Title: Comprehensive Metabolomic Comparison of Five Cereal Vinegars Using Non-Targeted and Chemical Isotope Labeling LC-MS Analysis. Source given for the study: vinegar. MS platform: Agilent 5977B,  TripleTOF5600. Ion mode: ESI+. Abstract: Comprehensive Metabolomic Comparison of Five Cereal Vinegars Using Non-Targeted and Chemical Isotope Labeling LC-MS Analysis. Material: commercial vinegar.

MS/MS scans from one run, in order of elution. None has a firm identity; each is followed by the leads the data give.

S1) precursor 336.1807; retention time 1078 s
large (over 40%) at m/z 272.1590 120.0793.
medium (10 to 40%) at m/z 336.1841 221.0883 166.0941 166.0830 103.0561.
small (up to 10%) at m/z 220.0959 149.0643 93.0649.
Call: Ion formula C18H26NO5+; adduct and structure open. A better scan would help confirm this.

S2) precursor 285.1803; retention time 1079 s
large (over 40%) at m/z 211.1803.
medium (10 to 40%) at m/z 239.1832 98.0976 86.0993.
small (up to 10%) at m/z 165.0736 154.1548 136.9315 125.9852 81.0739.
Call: Neutral losses: C2H2O3 to 211.1803. Low-mass fragments fit 98.0976 C6H12N+. Ranked ion formulas (unconfirmed): C14H25N2O4+ (score 0.24, explains 39%). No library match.

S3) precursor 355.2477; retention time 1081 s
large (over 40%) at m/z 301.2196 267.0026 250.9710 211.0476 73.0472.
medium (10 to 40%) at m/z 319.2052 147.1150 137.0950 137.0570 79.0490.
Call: Tentative composition C20H35O5+. Much of the strong signal is not assigned to this ion.

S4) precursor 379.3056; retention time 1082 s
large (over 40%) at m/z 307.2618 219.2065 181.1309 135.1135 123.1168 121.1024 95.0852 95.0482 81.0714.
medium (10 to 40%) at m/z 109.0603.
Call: Tentative composition C20H43O6+. The call may need more than this one scan.

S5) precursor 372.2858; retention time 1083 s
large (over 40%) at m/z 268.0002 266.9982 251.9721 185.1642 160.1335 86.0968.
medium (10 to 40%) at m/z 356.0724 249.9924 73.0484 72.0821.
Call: Ion C19H38N3O4+, likely [M+H]+ of C19H37N3O4; structure open. Much of the strong signal is not assigned to this ion.

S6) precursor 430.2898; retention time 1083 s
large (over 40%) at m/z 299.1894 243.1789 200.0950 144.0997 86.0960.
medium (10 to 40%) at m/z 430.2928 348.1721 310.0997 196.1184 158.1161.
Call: Ion C21H40N3O6+, likely [M+H]+ of C21H39N3O6; structure open. A better scan would help confirm this. Estimated probability 0.76.
Peaks:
430.2928 C21H40N3O6+ (precursor)
299.1894 C19H25NO2+•
200.0950 C12H12N2O+•
196.1184 C7H18NO5+
86.0960 C5H12N+

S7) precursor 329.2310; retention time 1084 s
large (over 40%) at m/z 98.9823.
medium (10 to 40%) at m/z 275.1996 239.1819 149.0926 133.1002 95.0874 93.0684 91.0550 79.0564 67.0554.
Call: Neutral losses: 3 H2O to 275.1996. Low-mass fragments fit 91.0550 C7H7+, 67.0554 C5H7+. Possible markers: 91.0550 (benzyl or tropylium). No formula scored well. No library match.

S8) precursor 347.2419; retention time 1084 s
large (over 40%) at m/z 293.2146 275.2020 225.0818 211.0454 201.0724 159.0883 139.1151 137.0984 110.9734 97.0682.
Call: Tentative composition C18H35O6+. A better scan would help confirm this. Much of the strong signal is not assigned to this ion.

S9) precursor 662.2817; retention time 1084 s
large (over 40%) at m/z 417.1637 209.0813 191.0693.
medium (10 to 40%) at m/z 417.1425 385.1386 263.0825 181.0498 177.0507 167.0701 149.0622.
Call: No formula scored well. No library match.

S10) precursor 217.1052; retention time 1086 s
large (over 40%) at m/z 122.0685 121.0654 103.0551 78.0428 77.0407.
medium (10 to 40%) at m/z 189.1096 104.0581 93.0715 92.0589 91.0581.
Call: Ion formula C13H14NO2+; adduct and structure open. The selected precursor is its M+1 isotope peak.

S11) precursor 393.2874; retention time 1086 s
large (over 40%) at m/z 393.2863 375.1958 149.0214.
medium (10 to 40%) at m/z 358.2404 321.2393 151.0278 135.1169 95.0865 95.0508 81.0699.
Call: Low-mass fragments fit 135.1169 C10H15+, 95.0865 C7H11+, 81.0699 C6H9+. No formula scored well. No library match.

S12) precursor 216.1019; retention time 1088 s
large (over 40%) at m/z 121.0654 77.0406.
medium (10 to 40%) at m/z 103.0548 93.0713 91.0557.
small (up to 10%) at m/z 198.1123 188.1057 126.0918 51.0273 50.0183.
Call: Low-mass fragments fit 121.0654 C8H9O+, 103.0548 C8H7+. No formula scored well. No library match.

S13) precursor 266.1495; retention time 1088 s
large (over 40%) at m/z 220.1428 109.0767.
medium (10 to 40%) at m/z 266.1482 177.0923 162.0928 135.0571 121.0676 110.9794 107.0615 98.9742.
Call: Low-mass fragments fit 109.0767 C6H9N2+. Ranked ion formulas (unconfirmed): C13H20N3O3+ (score 0.41, explains 38%). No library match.

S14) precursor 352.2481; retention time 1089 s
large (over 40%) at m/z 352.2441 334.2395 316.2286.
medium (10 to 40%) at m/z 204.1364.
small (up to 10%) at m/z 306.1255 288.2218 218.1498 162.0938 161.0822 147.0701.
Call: Ion C20H34NO4+, likely [M+H]+ of C20H33NO4; structure open. Estimated probability 0.80.
Peaks:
334.2395 C20H32NO3+ loss of H2O
316.2286 C20H30NO2+ loss of 2 H2O

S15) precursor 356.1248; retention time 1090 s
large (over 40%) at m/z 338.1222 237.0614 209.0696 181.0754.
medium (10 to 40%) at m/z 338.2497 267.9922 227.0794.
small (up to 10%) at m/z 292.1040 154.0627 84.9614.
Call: Tentative composition C18H18N3O5+. A better scan would help confirm this. Estimated probability 0.71.
Peaks:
237.0614 C11H11NO5+•
227.0794 C10H13NO5+•
209.0696 C13H9N2O+
181.0754 C12H9N2+
Chance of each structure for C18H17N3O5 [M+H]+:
COC(=O)C1(C#N)C(c2ccoc2)C(C(N)=O)N2C=C(C(C)=O)C=CC21 (0.05)
O=C(O)CCC(NC(=O)C1=CC=CC2=Nc3ccccc3NC12)C(=O)O (in silico) (0.05)
other (0.90)

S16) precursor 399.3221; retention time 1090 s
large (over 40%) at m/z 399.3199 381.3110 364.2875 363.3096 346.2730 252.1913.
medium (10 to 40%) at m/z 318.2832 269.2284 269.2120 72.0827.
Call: Tentative composition C22H43N2O4+. Estimated probability 0.54.
Peaks:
399.3199 C22H43N2O4+ (precursor)
381.3110 C22H41N2O3+ loss of H2O
364.2875 C22H38NO3+ loss of H2O + NH3
346.2730 C22H36NO2+ loss of 2 H2O + NH3
269.2284 C20H29+
269.2120 C16H29O3+

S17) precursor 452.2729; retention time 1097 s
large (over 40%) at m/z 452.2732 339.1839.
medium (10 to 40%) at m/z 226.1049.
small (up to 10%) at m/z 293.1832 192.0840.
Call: Tentative composition C21H39N3NaO6+. This ion alone may not settle the call.

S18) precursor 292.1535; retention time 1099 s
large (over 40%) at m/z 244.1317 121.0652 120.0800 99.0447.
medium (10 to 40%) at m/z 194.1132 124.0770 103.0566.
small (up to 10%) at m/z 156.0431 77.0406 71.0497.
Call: Ion C16H22NO4+, likely [M+H]+ of C16H21NO4; structure open. Estimated probability 0.72.
Peaks:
244.1317 C15H18NO2+ loss of CH4O2
121.0652 C8H9O+
120.0800 C8H10N+
99.0447 C5H7O2+
71.0497 C4H7O+

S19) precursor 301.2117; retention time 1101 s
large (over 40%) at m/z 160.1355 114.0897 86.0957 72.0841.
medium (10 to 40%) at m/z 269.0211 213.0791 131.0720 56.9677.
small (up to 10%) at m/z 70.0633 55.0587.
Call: Tentative composition C15H29N2O4+. A better scan would help confirm this.

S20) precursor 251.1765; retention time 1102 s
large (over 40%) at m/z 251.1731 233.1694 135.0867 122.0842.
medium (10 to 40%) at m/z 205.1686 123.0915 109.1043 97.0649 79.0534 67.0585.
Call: Low-mass fragments fit 123.0915 C7H11N2+. No formula scored well. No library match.

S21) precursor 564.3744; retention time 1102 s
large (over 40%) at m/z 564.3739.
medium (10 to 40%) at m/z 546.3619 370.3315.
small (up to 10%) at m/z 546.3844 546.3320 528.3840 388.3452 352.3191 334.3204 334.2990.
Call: Tentative composition C28H54NO10+. Estimated probability 0.68.
Peaks:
564.3739 C28H54NO10+ (precursor)
546.3619 C28H52NO9+ loss of H2O
388.3452 C22H46NO4+
370.3315 C22H44NO3+
352.3191 C22H42NO2+
Chance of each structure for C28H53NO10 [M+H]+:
CCCCC(C)C(O)C(CC(C)CC(O)CCCCC(O)CC(O)C(C)N)OC(=O)CC(CC(=O)O)C(=O)O (0.14)
CCCCC(C)C(O)C(CC(C)CC(O)CCCCCC(O)C(O)C(C)N)OC(=O)CC(CC(=O)O)C(=O)O (0.11)
CCCCC(C)C(OC(=O)CC(CC(=O)O)C(=O)O)C(O)CC(C)CC(O)CCCCC(O)CC(O)C(C)N (0.06)
other (0.69)

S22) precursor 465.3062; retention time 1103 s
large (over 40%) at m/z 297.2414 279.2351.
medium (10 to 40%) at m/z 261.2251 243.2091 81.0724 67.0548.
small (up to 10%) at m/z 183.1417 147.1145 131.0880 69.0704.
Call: Ion C23H45O9+, likely [M+H]+ of C23H44O9; structure open.

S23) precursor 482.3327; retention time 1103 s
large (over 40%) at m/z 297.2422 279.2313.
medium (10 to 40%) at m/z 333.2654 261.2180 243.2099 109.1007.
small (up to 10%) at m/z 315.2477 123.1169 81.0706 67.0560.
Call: Ion formula C23H48NO9+; adduct and structure open. A better scan would help confirm this. Much of the strong signal is not assigned to this ion.

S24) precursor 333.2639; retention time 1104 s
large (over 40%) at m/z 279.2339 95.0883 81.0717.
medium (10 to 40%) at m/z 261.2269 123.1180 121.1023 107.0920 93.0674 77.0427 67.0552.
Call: Ion C18H37O5+, likely [M+H]+ of C18H36O5; structure open.

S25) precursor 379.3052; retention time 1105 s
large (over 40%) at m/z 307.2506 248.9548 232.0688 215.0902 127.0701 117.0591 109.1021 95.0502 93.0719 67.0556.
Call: Low-mass fragments fit 109.1021 C8H13+, 95.0502 C6H7O+. No formula scored well. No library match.

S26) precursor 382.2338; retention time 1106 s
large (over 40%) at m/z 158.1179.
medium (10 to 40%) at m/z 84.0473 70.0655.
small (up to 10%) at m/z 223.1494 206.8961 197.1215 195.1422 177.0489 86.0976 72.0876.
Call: Low-mass fragments fit 86.0976 C5H12N+, 70.0655 C4H8N+. Possible markers: 70.0655 (proline immonium). No formula scored well. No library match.

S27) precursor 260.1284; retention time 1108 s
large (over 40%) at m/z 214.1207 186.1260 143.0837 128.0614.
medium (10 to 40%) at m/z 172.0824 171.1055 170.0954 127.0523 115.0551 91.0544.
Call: Low-mass fragments fit 115.0551 C9H7+, 91.0544 C7H7+. Possible markers: 91.0544 (benzyl or tropylium). No formula scored well. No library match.

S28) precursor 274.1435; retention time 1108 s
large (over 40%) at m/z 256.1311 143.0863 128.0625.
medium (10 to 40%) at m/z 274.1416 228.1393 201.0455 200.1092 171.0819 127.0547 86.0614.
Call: Neutral losses: CH2O2 to 228.1393. Low-mass fragments fit 143.0863 C11H11+, 127.0547 C10H7+. No formula scored well. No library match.

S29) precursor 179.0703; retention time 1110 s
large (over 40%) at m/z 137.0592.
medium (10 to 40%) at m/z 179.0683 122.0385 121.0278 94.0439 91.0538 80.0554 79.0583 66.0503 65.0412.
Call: Neutral losses: C2H2O to 137.0592. Ranked ion formulas (unconfirmed): C10H11O3+ (score 0.66, explains 30%). Top candidate: [M+H]+ of C10H10O3. Assuming C10H11O3+: fragments: 137.0592 C8H9O2+, 121.0278 C7H5O2+, 91.0538 C7H7+. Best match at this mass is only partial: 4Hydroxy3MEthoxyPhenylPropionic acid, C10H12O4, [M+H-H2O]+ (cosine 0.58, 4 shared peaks).

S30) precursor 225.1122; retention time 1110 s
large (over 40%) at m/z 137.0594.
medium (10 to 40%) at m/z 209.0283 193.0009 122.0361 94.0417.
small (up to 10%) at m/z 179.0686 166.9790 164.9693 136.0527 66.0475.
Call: [M+H]+ of C12H16O4; best candidate, uncertain: ethyl 3-(4-hydroxy-3-methoxyphenyl)propanoate, CCOC(=O)CCc1ccc(O)c(OC)c1. Estimated probability 0.65.
Peaks:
137.0594 C8H9O2+ loss of C4H8O2
122.0361 C7H6O2+•
94.0417 C6H6O+•
Chance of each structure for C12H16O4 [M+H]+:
ethyl 3-(4-hydroxy-3-methoxyphenyl)propanoate, CCOC(=O)CCc1ccc(O)c(OC)c1 (0.65)
other (0.35)

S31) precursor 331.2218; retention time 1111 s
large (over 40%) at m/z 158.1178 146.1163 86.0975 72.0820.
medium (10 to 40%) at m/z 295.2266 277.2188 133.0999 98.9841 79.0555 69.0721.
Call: Low-mass fragments fit 86.0975 C5H12N+, 72.0820 C4H10N+. Possible markers: 86.0975 (leucine or isoleucine immonium). No formula scored well. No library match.

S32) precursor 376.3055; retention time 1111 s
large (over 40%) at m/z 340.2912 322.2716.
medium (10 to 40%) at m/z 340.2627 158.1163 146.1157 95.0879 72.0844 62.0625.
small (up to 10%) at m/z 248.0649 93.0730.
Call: Tentative composition C20H42NO5+. A better scan would help confirm this.

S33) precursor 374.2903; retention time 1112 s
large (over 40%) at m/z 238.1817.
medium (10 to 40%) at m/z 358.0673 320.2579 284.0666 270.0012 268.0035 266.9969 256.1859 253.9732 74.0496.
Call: Tentative composition C20H40NO5+. This ion alone may not settle the call. Much of the strong signal is not assigned to this ion.

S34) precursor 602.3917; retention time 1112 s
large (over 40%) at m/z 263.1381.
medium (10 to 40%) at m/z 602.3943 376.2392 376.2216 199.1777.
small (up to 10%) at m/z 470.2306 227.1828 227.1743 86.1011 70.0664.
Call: Ion C32H52N5O6+, likely [M+H]+ of C32H51N5O6; structure open. Estimated probability 0.81.
Peaks:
602.3943 C32H52N5O6+ (precursor)
376.2392 C26H32O2+•
263.1381 C14H19N2O3+
70.0664 C4H8N+
